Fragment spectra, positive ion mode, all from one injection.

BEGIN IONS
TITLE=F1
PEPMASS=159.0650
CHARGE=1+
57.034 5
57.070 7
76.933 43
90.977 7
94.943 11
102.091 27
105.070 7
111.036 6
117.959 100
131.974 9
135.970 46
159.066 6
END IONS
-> Reads as inorganic or metal-containing ion. A better scan would help confirm this. Retention 384 s.

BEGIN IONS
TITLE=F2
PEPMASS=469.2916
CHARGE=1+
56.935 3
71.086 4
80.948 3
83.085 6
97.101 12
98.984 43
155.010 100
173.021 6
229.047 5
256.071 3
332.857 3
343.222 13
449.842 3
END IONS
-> A weak lead: LPG O-16:1, C22H45O8P, [M+H]+. Retention 399 s.
Fragment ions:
83.085: C6H11+
97.101: C7H13+
98.984: H4O4P+
155.010: C3H8O5P+
173.021: C3H10O6P+
229.047: C6H14O7P+

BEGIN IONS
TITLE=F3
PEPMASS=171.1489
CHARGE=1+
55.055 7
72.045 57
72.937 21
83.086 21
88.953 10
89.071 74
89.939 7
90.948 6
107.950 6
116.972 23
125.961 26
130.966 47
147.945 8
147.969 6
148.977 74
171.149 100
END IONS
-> Tentative composition C9H19N2O+. Retention 390 s.

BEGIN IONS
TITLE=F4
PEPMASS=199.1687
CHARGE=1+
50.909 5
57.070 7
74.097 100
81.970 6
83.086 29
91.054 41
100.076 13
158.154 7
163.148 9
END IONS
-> Ion C12H23O2+, likely [M+H]+ of C12H22O2; structure open. Some main peaks are unassigned, so the spectrum may be mixed. Retention 374 s.

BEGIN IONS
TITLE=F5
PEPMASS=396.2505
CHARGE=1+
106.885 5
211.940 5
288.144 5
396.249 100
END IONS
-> The ion is C23H35NNaO3+. Another ion of the same compound would help confirm this. Retention 375 s.

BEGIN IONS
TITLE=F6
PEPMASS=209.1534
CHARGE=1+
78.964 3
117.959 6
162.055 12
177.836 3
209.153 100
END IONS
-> Tentative composition C13H21O2+. Retention 375 s.

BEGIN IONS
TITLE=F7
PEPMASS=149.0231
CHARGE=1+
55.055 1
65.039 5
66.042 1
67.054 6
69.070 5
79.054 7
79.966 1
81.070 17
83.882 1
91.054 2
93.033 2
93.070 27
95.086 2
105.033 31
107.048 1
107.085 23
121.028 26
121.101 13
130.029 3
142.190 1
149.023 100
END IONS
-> The ion is C8H5O3+. Retention 402 s.

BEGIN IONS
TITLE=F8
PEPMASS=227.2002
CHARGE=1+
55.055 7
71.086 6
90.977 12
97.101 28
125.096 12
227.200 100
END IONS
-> The ion is C14H27O2+. Retention 406 s.
Fragment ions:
55.055: C4H7+
71.086: C5H11+
97.101: C7H13+
125.096: C8H13O+
227.200: precursor
Chance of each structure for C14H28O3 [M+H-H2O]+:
hydroxytetradecanoate, CCCCCCCCCCCC(O)CC(=O)O, p=0.26
other, p=0.74

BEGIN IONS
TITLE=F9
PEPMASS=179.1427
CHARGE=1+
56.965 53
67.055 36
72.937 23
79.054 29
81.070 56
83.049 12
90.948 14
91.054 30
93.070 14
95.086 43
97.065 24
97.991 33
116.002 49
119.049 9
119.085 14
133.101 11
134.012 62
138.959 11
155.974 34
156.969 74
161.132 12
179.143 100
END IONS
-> The ion is C12H19O+. Retention 390 s.

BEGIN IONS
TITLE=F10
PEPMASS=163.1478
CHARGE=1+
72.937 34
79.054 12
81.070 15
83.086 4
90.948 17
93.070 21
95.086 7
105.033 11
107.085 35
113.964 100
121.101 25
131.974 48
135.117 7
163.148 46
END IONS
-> The ion is C12H19+. A better scan would help confirm this. Some main peaks are unassigned, so the spectrum may be mixed. Retention 374 s.

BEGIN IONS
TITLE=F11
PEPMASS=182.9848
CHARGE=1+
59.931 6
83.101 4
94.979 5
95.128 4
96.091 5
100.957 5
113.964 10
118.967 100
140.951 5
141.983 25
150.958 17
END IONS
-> Reads as inorganic or metal-containing ion. Retention 399 s.

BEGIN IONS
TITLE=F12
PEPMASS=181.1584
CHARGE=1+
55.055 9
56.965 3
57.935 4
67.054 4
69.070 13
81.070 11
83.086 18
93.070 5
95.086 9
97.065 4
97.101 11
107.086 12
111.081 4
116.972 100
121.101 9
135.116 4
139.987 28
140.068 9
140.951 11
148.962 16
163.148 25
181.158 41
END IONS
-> The ion is C12H21O+. Some main peaks are unassigned, so the spectrum may be mixed. Retention 373 s.

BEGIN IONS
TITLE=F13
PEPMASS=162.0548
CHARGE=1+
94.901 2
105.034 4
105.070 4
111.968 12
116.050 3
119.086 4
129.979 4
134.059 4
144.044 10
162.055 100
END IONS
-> Ion C9H8NO2+, likely [M+H]+ of C9H7NO2; structure open. Retention 376 s.

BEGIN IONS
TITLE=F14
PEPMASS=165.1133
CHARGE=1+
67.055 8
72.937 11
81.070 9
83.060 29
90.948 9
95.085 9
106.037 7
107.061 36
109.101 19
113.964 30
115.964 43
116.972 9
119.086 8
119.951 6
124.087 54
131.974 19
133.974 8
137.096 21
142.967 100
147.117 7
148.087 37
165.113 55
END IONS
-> Tentative composition C8H13N4+. Retention 407 s.

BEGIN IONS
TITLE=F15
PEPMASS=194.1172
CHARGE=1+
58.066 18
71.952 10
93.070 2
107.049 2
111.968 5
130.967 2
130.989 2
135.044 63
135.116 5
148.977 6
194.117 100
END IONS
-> Ion C11H16NO2+, likely [M]+ of C11H16NO2; structure open. Retention 402 s.
Fragment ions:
58.066: C3H8N+
135.044: C8H7O2+ (C3H9N lost)
135.116: C10H15+ (CHNO2 lost)
194.117: precursor
Chance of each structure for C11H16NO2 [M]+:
(4-carboxyphenyl)methyl-trimethylazanium, C[N+](C)(C)Cc1ccc(C(=O)O)cc1, p=0.48
(3-carboxyphenyl)methyl-trimethylazanium, C[N+](C)(C)Cc1cccc(C(=O)O)c1, p=0.03
other, p=0.49

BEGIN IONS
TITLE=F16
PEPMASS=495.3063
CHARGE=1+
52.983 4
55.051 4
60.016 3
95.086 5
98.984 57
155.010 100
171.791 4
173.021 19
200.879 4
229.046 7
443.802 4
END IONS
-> Ion C24H48O8P+, likely [M+H]+ of C24H47O8P; structure open. Likely class: Glycerophospholipids. Retention 410 s.
Fragment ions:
95.086: C7H11+
98.984: H4O4P+
155.010: C3H8O5P+
173.021: C3H10O6P+
229.046: C6H14O7P+

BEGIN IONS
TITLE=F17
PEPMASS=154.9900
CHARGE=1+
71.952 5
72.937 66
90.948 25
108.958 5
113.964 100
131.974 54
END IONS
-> Reads as inorganic or metal-containing ion. Retention 385 s.

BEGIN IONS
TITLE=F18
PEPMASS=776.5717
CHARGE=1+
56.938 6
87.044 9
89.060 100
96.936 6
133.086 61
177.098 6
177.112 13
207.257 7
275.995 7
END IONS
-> Tentative composition C38H82NO14+. Likely class: Organooxygen compounds. Retention 411 s.
Fragment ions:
87.044: C4H7O2+
89.060: C4H9O2+
133.086: C6H13O3+
177.112: C8H17O4+
Chance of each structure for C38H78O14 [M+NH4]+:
CCCCCCCCCCCCOCCOCCOCCOCCOCCOCCOCCOCCOCCOCCOCCOCCOCCO, p=0.42
other, p=0.58

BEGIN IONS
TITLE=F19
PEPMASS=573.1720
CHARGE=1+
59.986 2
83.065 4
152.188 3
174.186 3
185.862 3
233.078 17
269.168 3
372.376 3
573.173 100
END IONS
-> Tentative composition C30H30NaO10+. A better scan would help confirm this. Retention 388 s.

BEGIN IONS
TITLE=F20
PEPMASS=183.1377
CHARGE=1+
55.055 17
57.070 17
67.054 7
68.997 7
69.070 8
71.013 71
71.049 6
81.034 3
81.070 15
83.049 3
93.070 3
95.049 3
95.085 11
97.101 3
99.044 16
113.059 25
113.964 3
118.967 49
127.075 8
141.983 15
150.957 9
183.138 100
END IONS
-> Tentative composition C11H19O2+. Retention 411 s.
Fragment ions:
55.055: C4H7+
57.070: C4H9+
67.054: C5H7+
68.997: C3HO2+
69.070: C5H9+
71.013: C3H3O2+
71.049: C4H7O+
81.070: C6H9+
83.049: C5H7O+
93.070: C7H9+ (C4H10O2 lost)
95.085: C7H11+ (C4H8O2 lost)
97.101: C7H13+ (C4H6O2 lost)
99.044: C5H7O2+ (C6H12 lost)
113.059: C6H9O2+ (C5H10 lost)
127.075: C7H11O2+ (C4H8 lost)
183.138: precursor
Chance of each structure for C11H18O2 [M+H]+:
2-hexyl-2,3-dihydropyran-4-one, CCCCCCC1CC(=O)C=CO1, p=0.21
4-hexyl-3-hydroxycyclopent-2-en-1-one, CCCCCCC1CC(=O)C=C1O, p=0.09
undec-1-ene-1,3-dione, CCCCCCCCC(=O)C=C=O, p=0.07
2,2-dipropyl-3H-pyran-4-one, CCCC1(CCC)CC(=O)C=CO1, p=0.03
other, p=0.60

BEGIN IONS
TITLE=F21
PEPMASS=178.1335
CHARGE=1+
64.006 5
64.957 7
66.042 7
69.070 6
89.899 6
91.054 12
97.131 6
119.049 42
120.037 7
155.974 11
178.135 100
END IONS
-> Tentative composition C10H16N3+. Retention 400 s.

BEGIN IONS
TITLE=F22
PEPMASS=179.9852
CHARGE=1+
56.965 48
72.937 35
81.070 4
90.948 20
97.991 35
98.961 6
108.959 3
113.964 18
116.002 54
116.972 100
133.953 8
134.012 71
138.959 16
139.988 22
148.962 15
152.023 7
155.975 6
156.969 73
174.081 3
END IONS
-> Reads as inorganic or metal-containing ion. Retention 377 s.

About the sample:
Organism: Homo sapiens
Instrument: Q Exactive
Preparation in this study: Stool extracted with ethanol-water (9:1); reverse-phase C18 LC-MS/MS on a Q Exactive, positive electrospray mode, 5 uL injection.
Sample: method: C18 reverse phase, positive mode, Q Exactive; treatment: sleep restriction/sleep loss; material: stool; extract: ethanol-water (9:1); time: visit 2
Title: ONR Primary - Stool
Tags: metabolomics, GNPS, Humans, Sleep
